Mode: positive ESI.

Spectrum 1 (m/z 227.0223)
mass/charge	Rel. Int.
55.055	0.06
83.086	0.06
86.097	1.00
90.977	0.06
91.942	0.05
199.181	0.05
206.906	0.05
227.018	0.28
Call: Likely inorganic or metal-containing ion. A better scan would help confirm this. (p = 0.78). Elutes at 3.3 min.

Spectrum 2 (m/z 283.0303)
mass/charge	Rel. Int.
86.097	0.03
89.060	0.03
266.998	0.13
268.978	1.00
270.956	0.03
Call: Likely inorganic or metal-containing ion. (p = 0.80). Elutes at 3.1 min.

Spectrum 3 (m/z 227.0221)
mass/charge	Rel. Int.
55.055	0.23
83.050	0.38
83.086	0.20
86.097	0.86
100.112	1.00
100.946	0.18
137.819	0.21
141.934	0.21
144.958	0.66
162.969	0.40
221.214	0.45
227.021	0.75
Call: Likely inorganic or metal-containing ion. A better scan would help confirm this. (p = 0.78). Elutes at 3.0 min.

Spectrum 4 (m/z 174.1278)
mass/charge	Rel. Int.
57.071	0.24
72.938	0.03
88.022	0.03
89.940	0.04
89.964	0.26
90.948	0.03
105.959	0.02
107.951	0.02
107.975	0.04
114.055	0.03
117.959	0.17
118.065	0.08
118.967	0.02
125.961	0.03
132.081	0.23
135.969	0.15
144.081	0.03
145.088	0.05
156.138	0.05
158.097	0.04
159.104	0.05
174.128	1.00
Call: Ion formula C12H16N+; adduct and structure open. Elutes at 2.8 min.

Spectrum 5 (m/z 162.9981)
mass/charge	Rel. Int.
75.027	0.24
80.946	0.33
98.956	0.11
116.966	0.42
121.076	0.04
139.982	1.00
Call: Likely inorganic or metal-containing ion. (p = 0.80). Elutes at 3.0 min.

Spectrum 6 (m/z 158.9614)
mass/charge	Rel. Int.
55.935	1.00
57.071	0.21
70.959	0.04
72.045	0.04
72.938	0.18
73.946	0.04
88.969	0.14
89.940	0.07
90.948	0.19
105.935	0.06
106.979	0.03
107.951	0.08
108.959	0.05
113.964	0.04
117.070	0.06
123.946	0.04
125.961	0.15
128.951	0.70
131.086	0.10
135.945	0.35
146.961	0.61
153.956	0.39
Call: Likely inorganic or metal-containing ion. (p = 0.80). Elutes at 2.9 min.

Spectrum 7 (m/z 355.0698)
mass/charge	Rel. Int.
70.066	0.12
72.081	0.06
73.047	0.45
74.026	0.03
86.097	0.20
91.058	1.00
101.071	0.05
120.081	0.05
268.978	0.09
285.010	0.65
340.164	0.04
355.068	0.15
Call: Likely siloxane background ion. (p = 0.95). Elutes at 3.3 min.

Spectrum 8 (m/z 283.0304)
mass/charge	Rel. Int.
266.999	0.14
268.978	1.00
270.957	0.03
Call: Likely inorganic or metal-containing ion. (p = 0.80). Elutes at 2.7 min.

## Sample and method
Organism or sample type: Phormidium molle SAG 26.99
MS platform: Q Exactive HF
This injection: method: C18 reverse phase, positive ESI, Q Exactive HF; material: culture supernatant (SPE); extract: solid-phase extraction of supernatant
Title: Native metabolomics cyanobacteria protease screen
